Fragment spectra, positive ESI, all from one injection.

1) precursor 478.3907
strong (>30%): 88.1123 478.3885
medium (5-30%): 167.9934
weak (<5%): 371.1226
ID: Composition C29H52NO4+; not identified further. This scan alone may not settle the call. Estimated probability 0.95. Elutes at 2.7 min.

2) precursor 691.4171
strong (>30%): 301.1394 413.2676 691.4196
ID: Best ion formula, uncertain: C40H60NaO8+. This scan alone may not settle the call. Estimated probability 0.82. Elutes at 3.4 min.

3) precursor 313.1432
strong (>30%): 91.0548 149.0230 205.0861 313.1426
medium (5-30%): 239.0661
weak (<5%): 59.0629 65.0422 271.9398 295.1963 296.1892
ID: [M+H]+ of C19H20O4; probably Benzyl butyl phthalate, CCCCOC(=O)c1ccccc1C(=O)OCc1ccccc1 or a near isomer. Likely class: Benzene and substituted derivatives. Estimated probability 0.81. Elutes at 2.7 min.
Chance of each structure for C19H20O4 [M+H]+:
  Benzyl butyl phthalate, CCCCOC(=O)c1ccccc1C(=O)OCc1ccccc1 45%
  not listed 55%

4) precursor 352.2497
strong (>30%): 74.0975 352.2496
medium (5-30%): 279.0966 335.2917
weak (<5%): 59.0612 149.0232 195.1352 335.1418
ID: Best ion formula, uncertain: C20H34NO4+. The call may need more than this one scan. Estimated probability 0.61. Elutes at 1.8 min.

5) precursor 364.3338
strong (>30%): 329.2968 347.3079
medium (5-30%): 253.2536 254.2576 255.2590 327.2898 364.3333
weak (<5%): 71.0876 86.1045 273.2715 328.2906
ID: Best ion formula, uncertain: C20H44NO4+. The selected precursor is its M+2 isotope peak. Elutes at 3.2 min.

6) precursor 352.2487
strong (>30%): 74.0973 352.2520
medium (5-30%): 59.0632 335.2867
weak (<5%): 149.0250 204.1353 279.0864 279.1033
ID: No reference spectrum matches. Ranked ion formulas (unconfirmed): C20H34NO4+, score 0.52. Small ions: 74.0973 C4H12N+. Elutes at 2.8 min.

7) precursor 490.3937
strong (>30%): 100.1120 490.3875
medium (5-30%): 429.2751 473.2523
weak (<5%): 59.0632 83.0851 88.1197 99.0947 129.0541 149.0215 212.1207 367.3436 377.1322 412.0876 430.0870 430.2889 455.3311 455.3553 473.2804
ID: Best ion formula, uncertain: C30H52NO4+. This scan alone may not settle the call. Estimated probability 0.57. Elutes at 3.3 min.

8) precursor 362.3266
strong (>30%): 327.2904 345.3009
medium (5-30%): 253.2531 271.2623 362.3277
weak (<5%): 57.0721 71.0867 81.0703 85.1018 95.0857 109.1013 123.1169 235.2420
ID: Likely the lipid MG 17:0 (C20H40O4, [M+NH4]+). Estimated probability 0.83. Elutes at 3.2 min.

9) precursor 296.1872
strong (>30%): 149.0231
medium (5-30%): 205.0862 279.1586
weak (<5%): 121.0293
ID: [M+NH4]+ of C16H22O4; probably Dibutyl phthalate, CCCCOC(=O)c1ccccc1C(=O)OCCCC or a near isomer. Likely class: Benzene and substituted derivatives. Estimated probability 0.90. Elutes at 2.7 min.
Chance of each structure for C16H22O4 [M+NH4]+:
  Dibutyl phthalate, CCCCOC(=O)c1ccccc1C(=O)OCCCC 45%
  Diisobutyl phthalate, CC(C)COC(=O)c1ccccc1C(=O)OCC(C)C 3%
  not listed 52%

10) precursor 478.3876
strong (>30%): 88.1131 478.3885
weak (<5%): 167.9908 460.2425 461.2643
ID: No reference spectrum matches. Ranked ion formulas (unconfirmed): C29H52NO4+, score 0.16. Small ions: 88.1131 C5H14N+. Elutes at 2.3 min.

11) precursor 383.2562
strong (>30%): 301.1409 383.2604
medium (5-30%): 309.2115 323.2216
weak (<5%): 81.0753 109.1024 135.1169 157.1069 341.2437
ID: Best ion formula, uncertain: C20H40KO4+. Another ion of the same compound would help confirm this. Elutes at 3.2 min.

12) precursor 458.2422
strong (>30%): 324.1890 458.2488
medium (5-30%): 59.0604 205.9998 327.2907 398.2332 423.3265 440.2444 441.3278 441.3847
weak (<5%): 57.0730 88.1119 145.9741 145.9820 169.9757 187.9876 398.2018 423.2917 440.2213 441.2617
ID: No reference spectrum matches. No formula scored well. Small ions: 88.1119 C5H14N+, 59.0604 C2H7N2+. Elutes at 3.2 min.

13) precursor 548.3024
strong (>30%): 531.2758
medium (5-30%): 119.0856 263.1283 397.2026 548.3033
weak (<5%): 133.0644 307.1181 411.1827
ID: Ion C33H42NO6+, likely [M+NH4]+ of C33H38O6; structure open. Estimated probability 0.90. Elutes at 2.2 min.

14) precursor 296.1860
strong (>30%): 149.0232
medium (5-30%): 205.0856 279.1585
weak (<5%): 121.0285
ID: [M+NH4]+ of C16H22O4; probably Dibutyl phthalate, CCCCOC(=O)c1ccccc1C(=O)OCCCC or a near isomer. Likely class: Benzene and substituted derivatives. Estimated probability 0.90. Elutes at 3.2 min.
Chance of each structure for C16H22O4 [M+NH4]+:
  Dibutyl phthalate, CCCCOC(=O)c1ccccc1C(=O)OCCCC 45%
  Diisobutyl phthalate, CC(C)COC(=O)c1ccccc1C(=O)OCC(C)C 3%
  not listed 52%

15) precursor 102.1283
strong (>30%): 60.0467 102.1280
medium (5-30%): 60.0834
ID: Best ion formula, uncertain: C6H16N+. Elutes at 2.6 min.

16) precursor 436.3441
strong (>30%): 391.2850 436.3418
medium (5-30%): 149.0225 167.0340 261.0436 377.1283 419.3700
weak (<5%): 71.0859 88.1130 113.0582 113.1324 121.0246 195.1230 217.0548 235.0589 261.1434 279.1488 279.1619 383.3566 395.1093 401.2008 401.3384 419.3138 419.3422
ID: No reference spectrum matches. No formula scored well. Neutral losses: C2H7N to 391.2850. Small ions: 113.1324 C8H17+, 88.1130 C5H14N+. Elutes at 3.6 min.

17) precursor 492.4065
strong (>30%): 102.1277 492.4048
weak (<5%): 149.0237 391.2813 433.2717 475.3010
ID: Best ion formula, uncertain: C30H54NO4+. Estimated probability 0.81. Elutes at 3.4 min.

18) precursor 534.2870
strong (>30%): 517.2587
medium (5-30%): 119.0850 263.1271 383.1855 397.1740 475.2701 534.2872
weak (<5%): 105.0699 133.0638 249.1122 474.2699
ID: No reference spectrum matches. No formula scored well. Neutral losses: NH3 to 517.2587. Small ions: 119.0850 C9H11+. Elutes at 1.8 min.

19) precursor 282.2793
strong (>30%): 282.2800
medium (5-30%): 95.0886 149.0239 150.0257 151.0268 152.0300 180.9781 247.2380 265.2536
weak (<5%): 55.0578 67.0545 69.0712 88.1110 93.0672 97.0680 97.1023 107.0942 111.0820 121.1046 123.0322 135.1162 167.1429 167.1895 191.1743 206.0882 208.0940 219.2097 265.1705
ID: Best ion formula, uncertain: C18H36NO+. The call may need more than this one scan. Elutes at 2.7 min.

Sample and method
Source: Homo sapiens
Method: reversed-phase LC-MS positive mode QTOF
Material: lipid standards
Run type: standard
Title: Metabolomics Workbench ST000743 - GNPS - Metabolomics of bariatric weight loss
